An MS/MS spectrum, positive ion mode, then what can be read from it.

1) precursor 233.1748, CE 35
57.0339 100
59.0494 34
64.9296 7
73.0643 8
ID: Peaks explained: 73.0643 C4H9O+, 59.0494 C3H7O+, 57.0339 C3H5O+. Ion C12H25O4+, likely [M+H]+ of C12H24O4; structure open. Estimated probability 0.72. Eluted at 891 s.
Ranked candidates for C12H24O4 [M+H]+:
2-[[3-(2-ethoxyethoxy)-2,2-dimethylpropoxy]methyl]oxirane, CCOCCOCC(C)(C)COCC1CO1 (0.28)
2-[[3-(2-methoxypropoxy)-2,2-dimethylpropoxy]methyl]oxirane, COC(C)COCC(C)(C)COCC1CO1 (0.05)
2-[2-(1-pentoxyethoxy)ethoxymethyl]oxirane, CCCCCOC(C)OCCOCC1CO1 (0.03)
something else (0.64)

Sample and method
Source: Vibrio cholerae
Mass spectrometer: Thermo Fusion Orbitrap
Study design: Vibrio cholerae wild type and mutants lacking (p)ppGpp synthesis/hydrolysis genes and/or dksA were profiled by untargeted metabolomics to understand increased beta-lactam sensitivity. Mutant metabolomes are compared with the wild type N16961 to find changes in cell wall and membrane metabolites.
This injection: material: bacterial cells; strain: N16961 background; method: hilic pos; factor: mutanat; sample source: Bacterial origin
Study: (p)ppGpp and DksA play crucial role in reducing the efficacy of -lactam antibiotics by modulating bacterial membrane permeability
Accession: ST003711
